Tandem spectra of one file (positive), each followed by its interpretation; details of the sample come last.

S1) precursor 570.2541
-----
productMz: 249.1116 | abundance: 100 | assignment: C14H17O4+
productMz: 250.1150 | abundance: 18
productMz: 219.1014 | abundance: 13 | assignment: C13H15O3+
productMz: 167.0702 | abundance: 9 | assignment: C9H11O3+
productMz: 181.0496 | abundance: 9 | assignment: C9H9O4+
productMz: 361.1640 | abundance: 9 | assignment: C20H25O6+
productMz: 137.0598 | abundance: 8 | assignment: C8H9O2+
productMz: 189.0909 | abundance: 8 | assignment: C12H13O2+
productMz: 181.0857 | abundance: 6 | assignment: C10H13O3+
productMz: 163.0751 | abundance: 5 | assignment: C10H11O2+
productMz: 177.0911 | abundance: 5 | assignment: C11H13O2+
-----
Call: Ion C27H40NO12+, likely [M+NH4]+ of C27H36O12; structure open. Likely class: Lignan glycosides. Estimated probability 0.96. Elutes at 147 s.
Candidates for C27H36O12 [M+NH4]+, with the chance of each: Lyoniside, COc1cc(C2c3c(cc(OC)c(O)c3OC)CC(CO)C2COC2OCC(O)C(O)C2O)cc(OC)c1O, p=0.30; none of these, p=0.70

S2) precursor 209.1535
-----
productMz: 151.1117 | abundance: 100 | assignment: C10H15O+
productMz: 123.0804 | abundance: 87
productMz: 209.1536 | abundance: 47 | assignment: precursor
productMz: 109.1011 | abundance: 39 | assignment: C8H13+
productMz: 71.0493 | abundance: 39 | assignment: C4H7O+
productMz: 99.0439 | abundance: 38 | assignment: C5H7O2+
productMz: 133.1012 | abundance: 36 | assignment: C10H13+
productMz: 149.0597 | abundance: 28
productMz: 93.0698 | abundance: 27 | assignment: C7H9+
productMz: 107.0854 | abundance: 26 | assignment: C8H11+
productMz: 121.1012 | abundance: 24 | assignment: C9H13+
productMz: 149.1325 | abundance: 23 | assignment: C11H17+
productMz: 99.0803 | abundance: 23 | assignment: C6H11O+
productMz: 191.1429 | abundance: 22 | assignment: C13H19O+
productMz: 121.0648 | abundance: 22 | assignment: C8H9O+
productMz: 173.1324 | abundance: 22 | assignment: C13H17+
productMz: 109.0647 | abundance: 22 | assignment: C7H9O+
productMz: 95.0854 | abundance: 18 | assignment: C7H11+
productMz: 105.0698 | abundance: 18 | assignment: C8H9+
productMz: 153.0908 | abundance: 18 | assignment: C9H13O2+
productMz: 69.0337 | abundance: 15 | assignment: C4H5O+
productMz: 152.1150 | abundance: 15
-----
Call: Ion C13H21O2+, likely [M+H]+ of C13H20O2; structure open. Estimated probability 0.79. Elutes at 147 s.
Candidates for C13H20O2 [M+H]+, with the chance of each: CC(=O)C=CC12OC1(C)CCCC2(C)C, p=0.22; 3,5,5-trimethyl-4-(3-oxobutyl)cyclohex-2-en-1-one, CC(=O)CCC1C(C)=CC(=O)CC1(C)C, p=0.09; none of these, p=0.69

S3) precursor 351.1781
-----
productMz: 351.1771 | abundance: 100 | assignment: precursor
productMz: 99.0439 | abundance: 9 | assignment: C5H7O2+
productMz: 153.1273 | abundance: 6 | assignment: C10H17O+
productMz: 93.0697 | abundance: 5 | assignment: C7H9+
productMz: 149.0960 | abundance: 5 | assignment: C10H13O+
productMz: 107.0867 | abundance: 5 | assignment: C8H11+
productMz: 125.0976 | abundance: 5
productMz: 123.0804 | abundance: 5
productMz: 335.1883 | abundance: 5
productMz: 81.0698 | abundance: 4 | assignment: C6H9+
productMz: 109.0659 | abundance: 4 | assignment: C7H9O+
productMz: 183.1016 | abundance: 4 | assignment: C10H15O3+
productMz: 95.0854 | abundance: 4 | assignment: C7H11+
productMz: 95.0501 | abundance: 4 | assignment: C6H7O+
productMz: 111.0804 | abundance: 4 | assignment: C7H11O+
productMz: 165.0907 | abundance: 4 | assignment: C10H13O2+
productMz: 167.1063 | abundance: 4 | assignment: C10H15O2+
productMz: 121.1014 | abundance: 3 | assignment: C9H13+
productMz: 101.0599 | abundance: 3 | assignment: C5H9O2+
productMz: 125.0611 | abundance: 3
productMz: 167.0707 | abundance: 3 | assignment: C9H11O3+
productMz: 209.1205 | abundance: 3
-----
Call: Ion C17H28NaO6+, likely [M+Na]+ of C17H28O6; structure open. This scan alone may not settle the call. Estimated probability 0.75. Elutes at 153 s.

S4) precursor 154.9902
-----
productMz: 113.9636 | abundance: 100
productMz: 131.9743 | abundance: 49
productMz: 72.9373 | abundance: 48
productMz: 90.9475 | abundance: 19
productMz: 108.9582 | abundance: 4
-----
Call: Likely inorganic or metal-containing ion. Estimated probability 0.80. Elutes at 154 s.

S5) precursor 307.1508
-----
productMz: 307.1503 | abundance: 100 | assignment: precursor
productMz: 211.0754 | abundance: 16
productMz: 263.1057 | abundance: 11
productMz: 99.0439 | abundance: 8 | assignment: C5H7O2+
productMz: 291.1002 | abundance: 8
productMz: 127.0389 | abundance: 8 | assignment: C6H7O3+
productMz: 85.0284 | abundance: 7 | assignment: C4H5O2+
productMz: 103.0389 | abundance: 7 | assignment: C4H7O3+
productMz: 59.0495 | abundance: 6 | assignment: C3H7O+
productMz: 121.0284 | abundance: 5 | assignment: C7H5O2+
productMz: 123.0804 | abundance: 4
productMz: 109.0647 | abundance: 4 | assignment: C7H9O+
productMz: 95.0491 | abundance: 4 | assignment: C6H7O+
productMz: 245.0993 | abundance: 4
productMz: 125.0961 | abundance: 3
productMz: 83.0490 | abundance: 3 | assignment: C5H7O+
productMz: 107.0856 | abundance: 3 | assignment: C8H11+
productMz: 97.0285 | abundance: 3 | assignment: C5H5O2+
productMz: 289.1451 | abundance: 3
productMz: 205.1230 | abundance: 3 | assignment: C13H17O2+
productMz: 95.0854 | abundance: 3 | assignment: C7H11+
productMz: 93.0698 | abundance: 3 | assignment: C7H9+
-----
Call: Ion C15H24NaO5+, likely [M+Na]+ of C15H24O5; structure open. This scan alone may not settle the call. Estimated probability 0.86. Elutes at 155 s.

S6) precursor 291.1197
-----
productMz: 291.1226 | abundance: 100 | assignment: precursor
productMz: 263.1059 | abundance: 23
productMz: 109.0648 | abundance: 10 | assignment: C7H9O+
productMz: 197.1171 | abundance: 10 | assignment: C11H17O3+
productMz: 269.0537 | abundance: 10
productMz: 81.0699 | abundance: 10 | assignment: C6H9+
productMz: 99.0440 | abundance: 6 | assignment: C5H7O2+
productMz: 264.1089 | abundance: 6
productMz: 155.1064 | abundance: 5 | assignment: C9H15O2+
productMz: 251.0402 | abundance: 5
productMz: 71.0492 | abundance: 5 | assignment: C4H7O+
productMz: 133.1012 | abundance: 5 | assignment: C10H13+
productMz: 245.0983 | abundance: 5
productMz: 107.0854 | abundance: 5 | assignment: C8H11+
productMz: 137.0961 | abundance: 4 | assignment: C9H13O+
productMz: 123.0803 | abundance: 4
productMz: 215.1296 | abundance: 4
productMz: 119.0854 | abundance: 4 | assignment: C9H11+
productMz: 125.0964 | abundance: 4
productMz: 95.0853 | abundance: 4 | assignment: C7H11+
productMz: 275.1046 | abundance: 3
productMz: 135.0803 | abundance: 3 | assignment: C9H11O+
-----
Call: Composition C14H20NaO5+; not identified further. Another ion of the same compound would help confirm this. Estimated probability 0.93. Elutes at 156 s.

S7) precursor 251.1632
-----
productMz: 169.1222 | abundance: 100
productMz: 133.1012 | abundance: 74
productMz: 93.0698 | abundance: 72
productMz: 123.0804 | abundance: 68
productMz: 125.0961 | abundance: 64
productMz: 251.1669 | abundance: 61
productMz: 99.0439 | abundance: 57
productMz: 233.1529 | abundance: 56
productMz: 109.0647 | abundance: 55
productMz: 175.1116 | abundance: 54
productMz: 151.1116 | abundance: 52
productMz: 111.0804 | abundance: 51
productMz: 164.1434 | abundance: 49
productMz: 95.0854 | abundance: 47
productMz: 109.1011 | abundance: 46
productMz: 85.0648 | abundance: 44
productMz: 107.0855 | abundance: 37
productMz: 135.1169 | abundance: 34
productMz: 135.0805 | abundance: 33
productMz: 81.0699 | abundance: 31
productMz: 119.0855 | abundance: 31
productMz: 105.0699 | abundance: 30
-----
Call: Precursor loses H2O to 233.1529. Formula candidates: C15H23O3+ 0.89. If C15H23O3+: main product ions: 233.1529 C15H21O2+, 175.1116 C12H15O+, 169.1222 C10H17O2+, 151.1116 C10H15O+, 135.1169 C10H15+, 135.0805 C9H11O+, 133.1012 C10H13+, 119.0855 C9H11+, 111.0804 C7H11O+, 109.1011 C8H13+, 109.0647 C7H9O+, 107.0855 C8H11+, 105.0699 C8H9+, 99.0439 C5H7O2+, 95.0854 C7H11+, 93.0698 C7H9+, 85.0648 C5H9O+, 81.0699 C6H9+. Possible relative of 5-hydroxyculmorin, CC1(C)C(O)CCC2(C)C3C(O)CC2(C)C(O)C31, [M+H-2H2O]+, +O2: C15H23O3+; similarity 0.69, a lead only. Elutes at 160 s.

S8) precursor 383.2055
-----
productMz: 383.2031 | abundance: 100 | assignment: precursor
productMz: 99.0439 | abundance: 41 | assignment: C5H7O2+
productMz: 109.0647 | abundance: 21 | assignment: C7H9O+
productMz: 123.0434 | abundance: 19 | assignment: C7H7O2+
productMz: 365.2042 | abundance: 16
productMz: 167.0700 | abundance: 16 | assignment: C9H11O3+
productMz: 183.1016 | abundance: 16 | assignment: C10H15O3+
productMz: 95.0490 | abundance: 16 | assignment: C6H7O+
productMz: 165.0907 | abundance: 14 | assignment: C10H13O2+
productMz: 267.1198 | abundance: 14
productMz: 135.0805 | abundance: 13 | assignment: C9H11O+
productMz: 93.0699 | abundance: 13 | assignment: C7H9+
productMz: 125.0962 | abundance: 12
productMz: 123.0804 | abundance: 12
productMz: 249.1471 | abundance: 11 | assignment: C15H21O3+
productMz: 149.0980 | abundance: 11
productMz: 107.0855 | abundance: 11 | assignment: C8H11+
productMz: 100.1119 | abundance: 11
productMz: 97.0649 | abundance: 11 | assignment: C6H9O+
productMz: 95.0854 | abundance: 11 | assignment: C7H11+
productMz: 139.0520 | abundance: 11
productMz: 125.0596 | abundance: 10 | assignment: C7H9O2+
-----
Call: Best ion formula, uncertain: C20H31O7+. This scan alone may not settle the call. Estimated probability 0.65. Elutes at 160 s.

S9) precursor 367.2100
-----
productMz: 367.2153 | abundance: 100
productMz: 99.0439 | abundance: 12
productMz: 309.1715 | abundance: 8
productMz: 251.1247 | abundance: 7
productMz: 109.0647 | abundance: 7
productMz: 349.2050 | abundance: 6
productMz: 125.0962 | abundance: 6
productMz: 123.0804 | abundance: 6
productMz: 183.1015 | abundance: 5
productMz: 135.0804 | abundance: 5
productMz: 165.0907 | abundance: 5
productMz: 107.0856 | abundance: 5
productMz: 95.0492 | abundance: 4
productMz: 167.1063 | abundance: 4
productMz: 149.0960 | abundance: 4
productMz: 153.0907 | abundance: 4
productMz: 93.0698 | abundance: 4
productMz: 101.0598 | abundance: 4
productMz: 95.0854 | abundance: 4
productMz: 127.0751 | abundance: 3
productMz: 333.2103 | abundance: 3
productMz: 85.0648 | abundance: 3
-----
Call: By mass alone: 107.0856 C8H11+, 95.0854 C7H11+, 93.0698 C7H9+. Elutes at 162 s.

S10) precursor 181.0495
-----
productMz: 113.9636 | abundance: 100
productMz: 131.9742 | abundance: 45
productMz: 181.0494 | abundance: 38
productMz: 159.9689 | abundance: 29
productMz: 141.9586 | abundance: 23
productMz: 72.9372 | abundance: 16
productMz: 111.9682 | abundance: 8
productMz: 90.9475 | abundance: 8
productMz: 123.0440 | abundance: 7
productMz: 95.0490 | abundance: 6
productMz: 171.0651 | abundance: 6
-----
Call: Composition C9H9O4+; not identified further. May be an in-source fragment. Some main peaks are unassigned, so the spectrum may be mixed. Elutes at 163 s.

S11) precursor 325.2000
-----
productMz: 325.2033 | abundance: 100 | assignment: precursor
productMz: 99.0439 | abundance: 55 | assignment: C5H7O2+
productMz: 291.1414 | abundance: 50
productMz: 225.0908 | abundance: 44
productMz: 251.1060 | abundance: 38
productMz: 109.0647 | abundance: 37 | assignment: C7H9O+
productMz: 249.0901 | abundance: 35
productMz: 123.0804 | abundance: 34
productMz: 181.0495 | abundance: 33 | assignment: C9H9O4+
productMz: 95.0490 | abundance: 31 | assignment: C6H7O+
productMz: 107.0854 | abundance: 31 | assignment: C8H11+
productMz: 211.0754 | abundance: 29
productMz: 307.1573 | abundance: 29
productMz: 259.1107 | abundance: 29
productMz: 125.0961 | abundance: 26
productMz: 276.1134 | abundance: 24
productMz: 137.0598 | abundance: 23 | assignment: C8H9O2+
productMz: 163.0749 | abundance: 23 | assignment: C10H11O2+
productMz: 289.1472 | abundance: 23
productMz: 151.0752 | abundance: 23 | assignment: C9H11O2+
productMz: 149.0961 | abundance: 22 | assignment: C10H13O+
productMz: 71.0493 | abundance: 22 | assignment: C4H7O+
-----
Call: Ion C18H29O5+, likely [M+H]+ of C18H28O5; structure open. This scan alone may not settle the call. Estimated probability 0.80. Elutes at 163 s.

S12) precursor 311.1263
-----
productMz: 211.0751 | abundance: 100 | assignment: C14H11O2+
productMz: 253.0852 | abundance: 20 | assignment: C16H13O3+
productMz: 212.0784 | abundance: 18
productMz: 225.0906 | abundance: 12 | assignment: C15H13O2+
productMz: 311.1256 | abundance: 7 | assignment: precursor
productMz: 269.1164 | abundance: 5 | assignment: C17H17O3+
productMz: 254.0886 | abundance: 4
-----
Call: Ion C19H19O4+, likely [M+H]+ of C19H18O4; structure open. Estimated probability 0.74. Elutes at 163 s.
Candidates for C19H18O4 [M+H]+, with the chance of each: O=C1CCc2ccc(O)c(c2)-c2cc(ccc2O)CCC(=O)C1 (in silico), p=0.07; O=C1C=CC(O)Cc2ccc(O)c(c2)-c2cc(ccc2O)CC1, p=0.06; none of these, p=0.87

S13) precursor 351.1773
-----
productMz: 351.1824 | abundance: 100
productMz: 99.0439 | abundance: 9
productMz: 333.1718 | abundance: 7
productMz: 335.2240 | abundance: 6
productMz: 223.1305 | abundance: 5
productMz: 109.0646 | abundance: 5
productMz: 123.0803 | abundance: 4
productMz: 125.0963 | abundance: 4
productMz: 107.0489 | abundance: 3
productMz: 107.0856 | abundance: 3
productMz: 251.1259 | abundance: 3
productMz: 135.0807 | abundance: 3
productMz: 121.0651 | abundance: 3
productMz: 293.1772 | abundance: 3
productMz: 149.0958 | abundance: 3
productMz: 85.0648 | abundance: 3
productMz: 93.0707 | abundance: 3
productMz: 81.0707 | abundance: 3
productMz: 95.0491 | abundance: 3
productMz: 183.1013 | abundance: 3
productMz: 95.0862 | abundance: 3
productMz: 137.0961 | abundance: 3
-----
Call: By mass alone: 107.0856 C8H11+, 95.0862 C7H11+, 93.0707 C7H9+, 81.0707 C6H9+. Elutes at 166 s.

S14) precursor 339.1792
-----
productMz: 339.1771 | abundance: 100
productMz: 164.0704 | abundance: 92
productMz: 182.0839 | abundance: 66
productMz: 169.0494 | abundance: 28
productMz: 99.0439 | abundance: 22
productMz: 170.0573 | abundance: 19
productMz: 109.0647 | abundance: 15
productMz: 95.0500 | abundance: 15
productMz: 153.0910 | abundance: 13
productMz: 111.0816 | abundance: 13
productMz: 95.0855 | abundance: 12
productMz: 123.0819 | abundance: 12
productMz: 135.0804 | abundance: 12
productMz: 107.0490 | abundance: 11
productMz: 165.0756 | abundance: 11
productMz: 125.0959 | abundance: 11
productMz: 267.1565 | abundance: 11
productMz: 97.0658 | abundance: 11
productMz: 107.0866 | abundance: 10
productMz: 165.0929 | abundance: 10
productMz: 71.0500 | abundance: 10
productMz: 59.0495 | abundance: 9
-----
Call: By mass alone: 111.0816 C7H11O+, 107.0866 C8H11+, 97.0658 C6H9O+, 95.0855 C7H11+, 95.0500 C6H7O+, 71.0500 C4H7O+, 59.0495 C3H7O+. Elutes at 167 s.

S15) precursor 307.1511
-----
productMz: 307.1507 | abundance: 100 | assignment: precursor
productMz: 99.0439 | abundance: 26 | assignment: C5H7O2+
productMz: 107.0490 | abundance: 22 | assignment: C7H7O+
productMz: 123.0803 | abundance: 21
productMz: 59.0495 | abundance: 21 | assignment: C3H7O+
productMz: 109.0646 | abundance: 17 | assignment: C7H9O+
productMz: 95.0853 | abundance: 16 | assignment: C7H11+
productMz: 125.0961 | abundance: 15
productMz: 107.0854 | abundance: 15 | assignment: C8H11+
productMz: 85.0648 | abundance: 15 | assignment: C5H9O+
productMz: 93.0698 | abundance: 14 | assignment: C7H9+
productMz: 121.1011 | abundance: 14 | assignment: C9H13+
productMz: 95.0490 | abundance: 14 | assignment: C6H7O+
productMz: 85.0284 | abundance: 13 | assignment: C4H5O2+
productMz: 133.1013 | abundance: 13 | assignment: C10H13+
productMz: 245.0471 | abundance: 12
productMz: 127.0390 | abundance: 11 | assignment: C6H7O3+
productMz: 164.0727 | abundance: 11
productMz: 135.0803 | abundance: 11 | assignment: C9H11O+
productMz: 151.0753 | abundance: 10 | assignment: C9H11O2+
productMz: 71.0493 | abundance: 10 | assignment: C4H7O+
productMz: 69.0338 | abundance: 10 | assignment: C4H5O+
-----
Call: Ion C15H24NaO5+, likely [M+Na]+ of C15H24O5; structure open. This scan alone may not settle the call. Estimated probability 0.72. Elutes at 168 s.

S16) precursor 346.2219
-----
productMz: 293.1737 | abundance: 100 | assignment: C17H25O4+
productMz: 99.0439 | abundance: 68 | assignment: C5H7O2+
productMz: 329.1958 | abundance: 64 | assignment: C17H29O6+
productMz: 311.1838 | abundance: 59 | assignment: C17H27O5+
productMz: 209.1171 | abundance: 58
productMz: 137.0598 | abundance: 57 | assignment: C8H9O2+
productMz: 167.1064 | abundance: 51 | assignment: C10H15O2+
productMz: 107.0491 | abundance: 36 | assignment: C7H7O+
productMz: 149.0960 | abundance: 36 | assignment: C10H13O+
productMz: 125.0960 | abundance: 32
productMz: 125.0598 | abundance: 30 | assignment: C7H9O2+
productMz: 107.0855 | abundance: 29 | assignment: C8H11+
productMz: 195.1015 | abundance: 29
productMz: 137.0961 | abundance: 27 | assignment: C9H13O+
productMz: 275.1636 | abundance: 27 | assignment: C17H23O3+
productMz: 59.0495 | abundance: 25 | assignment: C3H7O+
productMz: 123.0803 | abundance: 25
productMz: 163.0753 | abundance: 25 | assignment: C10H11O2+
productMz: 131.0493 | abundance: 23 | assignment: C9H7O+
productMz: 153.0911 | abundance: 23 | assignment: C9H13O2+
productMz: 71.0493 | abundance: 23 | assignment: C4H7O+
productMz: 109.0647 | abundance: 22 | assignment: C7H9O+
-----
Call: Best ion formula, uncertain: C17H32NO6+. This scan alone may not settle the call. Estimated probability 0.69. Elutes at 169 s.

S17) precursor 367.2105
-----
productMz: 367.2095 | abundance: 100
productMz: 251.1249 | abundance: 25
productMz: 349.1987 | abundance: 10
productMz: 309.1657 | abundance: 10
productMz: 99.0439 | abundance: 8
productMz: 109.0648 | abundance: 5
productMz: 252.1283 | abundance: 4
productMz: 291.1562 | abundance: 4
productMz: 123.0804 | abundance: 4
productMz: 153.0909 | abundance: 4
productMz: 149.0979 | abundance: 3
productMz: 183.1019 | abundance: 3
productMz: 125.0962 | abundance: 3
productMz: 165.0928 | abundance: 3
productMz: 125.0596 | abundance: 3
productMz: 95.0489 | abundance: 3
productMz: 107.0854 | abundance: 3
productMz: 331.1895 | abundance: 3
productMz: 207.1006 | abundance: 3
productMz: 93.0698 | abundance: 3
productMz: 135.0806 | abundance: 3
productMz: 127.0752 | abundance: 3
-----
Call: Probably not a sample metabolite as such: magnesium adduct ion, MgC16H36O5Cl+. Estimated probability 0.67. Elutes at 173 s.

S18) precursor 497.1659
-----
productMz: 151.0389 | abundance: 100 | assignment: C8H7O3+
productMz: 185.0808 | abundance: 17 | assignment: C9H13O4+
productMz: 169.0494 | abundance: 15 | assignment: C8H9O4+
productMz: 152.0423 | abundance: 10
productMz: 295.0802 | abundance: 7 | assignment: C14H15O7+
productMz: 153.0545 | abundance: 6 | assignment: C8H9O3+
productMz: 125.0597 | abundance: 5 | assignment: C7H9O2+
-----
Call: [M+H]+ of C23H28O12; a weak lead is COc1cc(C(=O)OCC2OC(Oc3cc(OC)c(OC)c(OC)c3)C(O)C(O)C2O)ccc1O or something close to it. Likely class: Tannins. Estimated probability 0.53. Elutes at 173 s.
Candidates for C23H28O12 [M+H]+, with the chance of each: COc1cc(C(=O)OCC2OC(Oc3cc(OC)c(OC)c(OC)c3)C(O)C(O)C2O)ccc1O, p=0.42; none of these, p=0.58

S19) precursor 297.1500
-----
productMz: 133.0649 | abundance: 100 | assignment: C9H9O+
productMz: 107.0491 | abundance: 67 | assignment: C7H7O+
productMz: 279.1366 | abundance: 59 | assignment: C19H19O2+
productMz: 131.0492 | abundance: 45 | assignment: C9H7O+
productMz: 237.0907 | abundance: 43 | assignment: C16H13O2+
productMz: 211.0755 | abundance: 31 | assignment: C14H11O2+
productMz: 99.0439 | abundance: 28 | assignment: C5H7O2+
productMz: 95.0490 | abundance: 25 | assignment: C6H7O+
productMz: 132.0575 | abundance: 23
productMz: 199.0756 | abundance: 21 | assignment: C13H11O2+
productMz: 99.0804 | abundance: 21 | assignment: C6H11O+
productMz: 125.0960 | abundance: 20
productMz: 81.0699 | abundance: 20 | assignment: C6H9+
productMz: 297.1518 | abundance: 19 | assignment: precursor
productMz: 225.0914 | abundance: 17 | assignment: C15H13O2+
productMz: 109.0647 | abundance: 17 | assignment: C7H9O+
productMz: 71.0493 | abundance: 16 | assignment: C4H7O+
productMz: 280.1400 | abundance: 16
productMz: 121.0647 | abundance: 16 | assignment: C8H9O+
productMz: 93.0698 | abundance: 15 | assignment: C7H9+
productMz: 135.0805 | abundance: 14 | assignment: C9H11O+
productMz: 107.0856 | abundance: 14 | assignment: C8H11+
-----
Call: Ion C19H21O3+, likely [M+H]+ of C19H20O3; structure open. Estimated probability 0.76. Elutes at 175 s.

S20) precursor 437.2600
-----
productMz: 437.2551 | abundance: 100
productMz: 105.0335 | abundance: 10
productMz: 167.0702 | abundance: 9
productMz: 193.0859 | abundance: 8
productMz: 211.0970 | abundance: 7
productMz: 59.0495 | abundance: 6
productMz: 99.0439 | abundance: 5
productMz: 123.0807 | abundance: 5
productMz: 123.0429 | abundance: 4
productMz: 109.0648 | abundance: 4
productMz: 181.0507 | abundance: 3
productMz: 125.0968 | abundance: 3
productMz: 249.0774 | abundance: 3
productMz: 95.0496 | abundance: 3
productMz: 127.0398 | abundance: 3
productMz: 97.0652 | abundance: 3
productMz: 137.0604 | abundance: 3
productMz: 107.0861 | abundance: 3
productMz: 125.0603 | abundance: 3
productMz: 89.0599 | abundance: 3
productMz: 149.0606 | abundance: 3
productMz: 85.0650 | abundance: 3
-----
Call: By mass alone: 107.0861 C8H11+, 89.0599 C4H9O2+, 59.0495 C3H7O+. Often a marker: 89.0599 (polyethylene glycol unit); isomers are possible. Formula candidates: C18H37N4O8+ 0.34. Elutes at 175 s.

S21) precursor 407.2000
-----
productMz: 407.2037 | abundance: 100 | assignment: precursor
productMz: 211.0963 | abundance: 23 | assignment: C11H15O4+
productMz: 193.0858 | abundance: 15 | assignment: C11H13O3+
productMz: 99.0438 | abundance: 11 | assignment: C5H7O2+
productMz: 123.0806 | abundance: 10
productMz: 167.0703 | abundance: 10 | assignment: C9H11O3+
productMz: 181.0857 | abundance: 9 | assignment: C10H13O3+
productMz: 251.1254 | abundance: 9 | assignment: C12H20NaO4+
productMz: 389.1944 | abundance: 8 | assignment: C20H30NaO6+
productMz: 125.0962 | abundance: 8
productMz: 109.0659 | abundance: 8 | assignment: C7H9O+
productMz: 165.0908 | abundance: 8 | assignment: C10H13O2+
productMz: 95.0490 | abundance: 7 | assignment: C6H7O+
productMz: 59.0495 | abundance: 7 | assignment: C3H7O+
productMz: 153.0912 | abundance: 6 | assignment: C9H13O2+
productMz: 97.0647 | abundance: 6 | assignment: C6H9O+
productMz: 125.0597 | abundance: 6 | assignment: C7H9O2+
productMz: 95.0855 | abundance: 6 | assignment: C7H11+
productMz: 137.0599 | abundance: 6 | assignment: C8H9O2+
productMz: 189.0932 | abundance: 6
productMz: 81.0698 | abundance: 6 | assignment: C6H9+
productMz: 135.0804 | abundance: 5 | assignment: C9H11O+
-----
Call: Best ion formula, uncertain: C20H32NaO7+. This scan alone may not settle the call. Estimated probability 0.68. Elutes at 176 s.

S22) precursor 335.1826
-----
productMz: 335.1820 | abundance: 100 | assignment: precursor
productMz: 221.0782 | abundance: 8 | assignment: C10H14NaO4+
productMz: 99.0439 | abundance: 5 | assignment: C5H7O2+
productMz: 257.1279 | abundance: 3
productMz: 95.0490 | abundance: 3 | assignment: C6H7O+
productMz: 109.0660 | abundance: 2 | assignment: C7H9O+
productMz: 125.0963 | abundance: 2
productMz: 107.0854 | abundance: 2 | assignment: C8H11+
productMz: 279.1195 | abundance: 2 | assignment: C13H20NaO5+
productMz: 71.0494 | abundance: 2 | assignment: C4H7O+
productMz: 123.0805 | abundance: 2
productMz: 95.0852 | abundance: 2 | assignment: C7H11+
productMz: 93.0698 | abundance: 2 | assignment: C7H9+
productMz: 97.0648 | abundance: 2 | assignment: C6H9O+
productMz: 133.1013 | abundance: 2 | assignment: C10H13+
productMz: 121.1014 | abundance: 2 | assignment: C9H13+
productMz: 105.0710 | abundance: 2 | assignment: C8H9+
productMz: 85.0648 | abundance: 1 | assignment: C5H9O+
productMz: 81.0706 | abundance: 1 | assignment: C6H9+
productMz: 235.0979 | abundance: 1
productMz: 109.1024 | abundance: 1 | assignment: C8H13+
productMz: 149.0978 | abundance: 1
-----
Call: Ion C17H28NaO5+, likely [M+Na]+ of C17H28O5; structure open. Estimated probability 0.79. Elutes at 177 s.

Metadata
Source: Homo sapiens
Instrument: Q Exactive
Preparation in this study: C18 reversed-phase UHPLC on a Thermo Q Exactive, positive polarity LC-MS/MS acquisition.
Material: feces
Method: C18 RP-UHPLC, positive mode, Q Exactive
Title: ONR HumanStudy
